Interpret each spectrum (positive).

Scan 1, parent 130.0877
[130.086, 9] = precursor
[85.085, 5]
[84.081, 100] = C5H10N+
Call: C6H12NO2+; most likely C6H11NO2 as [M+H]+. No structure assigned. Class: Carboxylic acids and derivatives. (p = 0.99). Elutes at 8.4 min. CE 20.
Chance of each structure for C6H11NO2 [M+H]+: Pipecolic acid, O=C(O)C1CCCCN1 (0.22); cycloleucine, NC1(C(=O)O)CCCC1 (0.06); 4-Methyl-2-pyroolidine carboxylic acid, CC1CNC(C(=O)O)C1 (0.03); not listed (0.69)

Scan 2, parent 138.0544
[138.054, 100] = precursor
[94.065, 25] = C6H8N+
[92.050, 21] = C6H6N+
Call: The ion is C7H8NO2+. (p = 1.00). Elutes at 8.6 min. CE 20.

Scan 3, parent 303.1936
[303.193, 49] = precursor
[116.071, 22] = C5H10NO2+
[70.065, 100] = C4H8N+
Call: C14H27N2O5+; most likely C14H26N2O5 as [M+H]+. No structure assigned. Class: Carboxylic acids and derivatives. A better scan would help confirm this. (p = 0.92). Elutes at 8.6 min. CE 20.
Chance of each structure for C14H26N2O5 [M+H]+: 9-[[(1S)-4-amino-1-carboxybutyl]amino]-9-oxononanoic acid, NCCCC(NC(=O)CCCCCCCC(=O)O)C(=O)O (0.47); not listed (0.53)

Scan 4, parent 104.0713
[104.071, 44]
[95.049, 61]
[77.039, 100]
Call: Tentative composition C4H10NO2+. May be an in-source fragment. Elutes at 8.8 min. CE 20.

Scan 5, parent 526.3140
[524.372, 100]
[506.362, 5]
[185.077, 3]
[184.073, 46] = C5H15NO4P+
[117.074, 5]
[116.070, 84] = C5H10NO2+
[105.112, 2]
[104.107, 44] = C5H14NO+
[86.096, 3]
[70.065, 2]
Call: Tentative composition C24H49NO9P+. This spectrum alone may not be enough to confirm it. (p = 0.81). Elutes at 9.0 min. CE 20.

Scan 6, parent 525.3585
[523.358, 10]
[522.354, 4]
[507.366, 4]
[506.364, 11]
[341.308, 3]
[258.109, 3]
[185.077, 8]
[184.072, 98] = C5H15NO4P+
[130.085, 7] = C6H12NO2+
[116.071, 28] = C5H10NO2+
[105.112, 6]
[104.107, 100] = C5H14NO+
[86.096, 6] = C5H12N+
Call: Tentative composition C25H54N2O7P+. Class: Glycerophospholipids. (p = 0.85). Elutes at 9.2 min. CE 20.

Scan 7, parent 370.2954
[370.295, 56] = precursor
[368.427, 16]
[368.387, 9]
[368.278, 26]
[258.109, 13]
[129.102, 22]
[112.051, 10]
[104.107, 12] = C5H14NO+
[86.097, 6] = C5H12N+
[85.029, 100] = C4H5O2+
Call: C21H40NO4+; most likely C21H40NO4 as [M]+. No structure assigned. Class: Fatty Acyls. A better scan would help confirm this. (p = 0.83). Elutes at 9.5 min. CE 20.

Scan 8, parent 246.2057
[246.206, 100] = precursor
[229.198, 2]
[228.195, 18] = C13H26NO2+
[202.179, 2] = C11H24NO2+
[187.096, 1]
[184.168, 2] = C11H22NO+
[132.075, 1]
[124.086, 4]
[123.117, 1]
[114.066, 1]
[106.086, 11] = C4H12NO2+
[103.094, 1]
[102.091, 7] = C5H12NO+
[97.102, 1]
[95.085, 1] = C7H11+
[89.079, 1]
[88.076, 21] = C4H10NO+
[86.097, 1]
[85.028, 9] = C4H5O2+
[82.073, 1]
[81.070, 10] = C6H9+
[79.055, 1] = C6H7+
[71.069, 1]
[70.065, 12] = C4H8N+
[69.070, 2] = C5H9+
[67.054, 3] = C5H7+
Call: C13H28NO3+; most likely C13H27NO3 as [M+H]+. No structure assigned. (p = 0.82). Elutes at 9.5 min. CE 20.

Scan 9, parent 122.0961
[122.096, 100] = precursor
[120.080, 2]
[107.073, 6]
[106.065, 5] = C7H8N+
[105.045, 3]
[95.049, 2]
[83.061, 4]
[81.070, 2] = C6H9+
[79.054, 9] = C6H7+
Call: C8H12N+; most likely C8H11N as [M+H]+. No structure assigned. (p = 0.77). Elutes at 9.6 min. CE 20.

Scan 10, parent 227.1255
[114.066, 100] = C4H8N3O+
[100.076, 8] = C5H10NO+
Call: The ion is C8H15N6O2+. A better scan would help confirm this. (p = 0.97). Elutes at 9.6 min. CE 20.

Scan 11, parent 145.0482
[109.028, 29] = C6H5O2+
[97.029, 55] = C5H5O2+
[85.028, 100] = C4H5O2+
[81.033, 29] = C5H5O+
[69.033, 67] = C4H5O+
Call: The ion is C6H9O4+. A better scan would help confirm this. (p = 0.97). Elutes at 9.8 min. CE 20.

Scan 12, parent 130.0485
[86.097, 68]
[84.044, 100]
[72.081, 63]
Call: The ion is C5H8NO3+. A better scan would help confirm this. Much of the strong signal is not assigned to this ion. Elutes at 10.1 min. CE 20.

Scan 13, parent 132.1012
[130.109, 19]
[130.049, 19]
[113.082, 7]
[88.087, 14]
[86.097, 11] = C5H12N+
[86.059, 7] = C4H8NO+
[85.049, 21]
[84.044, 100] = C4H6NO+
[76.040, 6] = C2H6NO2+
[71.060, 51]
[68.025, 6]
Call: Tentative composition C6H14NO2+. (p = 0.50) The spectrum may be mixed. Elutes at 10.3 min. CE 20.

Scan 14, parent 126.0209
[126.021, 100] = precursor
[108.011, 52] = C2H6NO2S+
[71.061, 38]
Call: Tentative composition C2H8NO3S+. (p = 0.68). Elutes at 10.4 min. CE 20.
Chance of each structure for C2H7NO3S [M+H]+: Taurine, NCCS(=O)(=O)O (0.29); not listed (0.71)

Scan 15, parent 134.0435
[88.040, 26] = C3H6NO2+
[74.024, 100] = C2H4NO2+
Call: Best structure, with high confidence: Aspartic acid, NC(CC(=O)O)C(=O)O (C4H7NO4, [M+H]+). Class: Carboxylic acids and derivatives. (p = 0.93). Elutes at 10.7 min. CE 20.
Chance of each structure for C4H7NO4 [M+H]+: Aspartic acid, NC(CC(=O)O)C(=O)O (0.93); not listed (0.07)

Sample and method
Organism or sample type: Homo sapiens
MS platform: Bruker Impact II QqTOF
Study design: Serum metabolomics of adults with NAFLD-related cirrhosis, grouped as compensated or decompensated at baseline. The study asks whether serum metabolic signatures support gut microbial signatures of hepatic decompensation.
Preparation in this study: Serum extracted with methanol and methyl tert-butyl ether, polar phase reconstituted in acetonitrile/water; HILIC (SeQuant ZIC-pHILIC) LC-MS/MS on Bruker Impact II QqTOF, data-dependent acquisition, positive mode.
Material: serum
Clinical group: compensated NAFLD-related cirrhosis
Method: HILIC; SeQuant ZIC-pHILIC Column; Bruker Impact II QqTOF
Data set: Cirrhosis-related metabolomics study
Repository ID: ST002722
